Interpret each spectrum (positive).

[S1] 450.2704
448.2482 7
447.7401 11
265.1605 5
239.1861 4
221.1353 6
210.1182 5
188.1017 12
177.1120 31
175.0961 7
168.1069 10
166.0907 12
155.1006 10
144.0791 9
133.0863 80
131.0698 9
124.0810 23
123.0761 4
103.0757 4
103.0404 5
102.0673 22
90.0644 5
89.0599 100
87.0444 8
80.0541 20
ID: Best ion formula, uncertain: C21H40NO9+. Another ion of the same compound would help confirm this. Estimated probability 0.69. Retention time: 154 s.
Peaks:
m/z 177.1120 C8H17O4+
m/z 175.0961 C8H15O4+
m/z 133.0863 C6H13O3+
m/z 131.0698 C6H11O3+
m/z 103.0757 C5H11O2+
m/z 89.0599 C4H9O2+
m/z 87.0444 C4H7O2+

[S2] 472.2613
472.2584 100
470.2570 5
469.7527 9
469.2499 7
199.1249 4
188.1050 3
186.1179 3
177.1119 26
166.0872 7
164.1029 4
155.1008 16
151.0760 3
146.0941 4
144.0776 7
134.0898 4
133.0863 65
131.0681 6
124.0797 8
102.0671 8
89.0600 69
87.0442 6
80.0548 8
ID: Low-mass fragments fit 133.0863 C6H13O3+, 89.0600 C4H9O2+, 87.0442 C4H7O2+. No formula scored well. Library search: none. Retention time: 155 s.

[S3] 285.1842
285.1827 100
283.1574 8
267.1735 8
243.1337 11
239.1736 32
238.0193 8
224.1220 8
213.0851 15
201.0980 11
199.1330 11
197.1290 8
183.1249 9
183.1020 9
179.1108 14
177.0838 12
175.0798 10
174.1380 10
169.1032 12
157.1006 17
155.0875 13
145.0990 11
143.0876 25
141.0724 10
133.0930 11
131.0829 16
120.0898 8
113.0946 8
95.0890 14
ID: Best ion formula, uncertain: C19H25O2+. Some main peaks are unassigned, so the spectrum may be mixed. Retention time: 163 s.

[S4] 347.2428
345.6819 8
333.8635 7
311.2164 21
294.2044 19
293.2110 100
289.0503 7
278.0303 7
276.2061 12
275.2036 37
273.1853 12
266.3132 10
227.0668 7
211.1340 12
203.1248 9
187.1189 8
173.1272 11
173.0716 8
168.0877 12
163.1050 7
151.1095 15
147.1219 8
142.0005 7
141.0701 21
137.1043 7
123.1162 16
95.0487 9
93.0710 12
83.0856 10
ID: Ion C18H35O6+, likely [M+H]+ of C18H34O6; structure open. Estimated probability 0.80. Retention time: 178 s.
Ranked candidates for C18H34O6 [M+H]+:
Phloionic acid, O=C(O)CCCCCCCC(O)C(O)CCCCCCCC(=O)O, p=0.38
CCCCCC(O)C(O)C1OC1C(O)CCCCCCCC(=O)O, p=0.06
13-(2,3-dihydroxycyclopentyl)-6,7-dihydroxytridecanoic acid, O=C(O)CCCCC(O)C(O)CCCCCCC1CCC(O)C1O, p=0.04
not listed, p=0.52
Peaks:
m/z 293.2110 C18H29O3+ (3 H2O lost)
m/z 141.0701 C11H9+
m/z 123.1162 C9H15+
m/z 95.0487 C6H7O+
m/z 83.0856 C6H11+

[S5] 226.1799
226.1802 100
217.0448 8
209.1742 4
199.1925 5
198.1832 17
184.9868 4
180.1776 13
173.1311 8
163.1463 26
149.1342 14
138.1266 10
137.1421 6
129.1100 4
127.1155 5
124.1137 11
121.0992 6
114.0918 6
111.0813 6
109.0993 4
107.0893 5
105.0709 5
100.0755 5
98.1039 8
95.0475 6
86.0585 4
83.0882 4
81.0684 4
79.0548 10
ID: Best ion formula, uncertain: C13H24NO2+. Retention time: 180 s.

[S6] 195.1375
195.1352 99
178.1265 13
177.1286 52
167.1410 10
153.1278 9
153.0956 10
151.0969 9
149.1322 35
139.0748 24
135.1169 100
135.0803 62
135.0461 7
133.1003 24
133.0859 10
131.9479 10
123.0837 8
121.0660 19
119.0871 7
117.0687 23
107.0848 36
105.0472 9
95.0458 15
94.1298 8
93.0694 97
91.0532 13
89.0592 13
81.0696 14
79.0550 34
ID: Losses from the precursor: CH2O2 to 149.1322, C4H8 to 139.0748, C2H4O2 to 135.1169. Low-mass fragments fit 153.1278 C10H17O+, 149.1322 C11H17+, 135.1169 C10H15+, 135.0803 C9H11O+, 133.1003 C10H13+, 107.0848 C8H11+, 93.0694 C7H9+, 91.0532 C7H7+, 89.0592 C4H9O2+, 81.0696 C6H9+, 79.0550 C6H7+. No formula scored well. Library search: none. Retention time: 187 s.

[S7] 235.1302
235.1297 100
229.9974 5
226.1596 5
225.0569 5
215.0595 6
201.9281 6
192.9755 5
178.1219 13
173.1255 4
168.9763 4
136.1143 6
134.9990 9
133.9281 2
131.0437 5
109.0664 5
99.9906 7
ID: Best ion formula, uncertain: C12H20NaO3+. May be an in-source fragment. Retention time: 195 s.

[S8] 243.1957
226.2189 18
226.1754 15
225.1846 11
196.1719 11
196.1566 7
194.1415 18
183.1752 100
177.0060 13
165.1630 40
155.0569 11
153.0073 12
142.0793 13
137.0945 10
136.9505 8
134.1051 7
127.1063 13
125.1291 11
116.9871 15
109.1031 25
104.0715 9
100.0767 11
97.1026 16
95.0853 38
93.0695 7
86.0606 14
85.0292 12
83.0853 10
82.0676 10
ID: Ion C14H27O3+, likely [M+H]+ of C14H26O3; structure open. Retention time: 199 s.

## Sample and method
Organism or sample type: Homo sapiens
Acquired on: maXis
Sample: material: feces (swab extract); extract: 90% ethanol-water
Dataset: AMG Veg 500 09222016
Keywords: fecal, American Gut, plant eaters
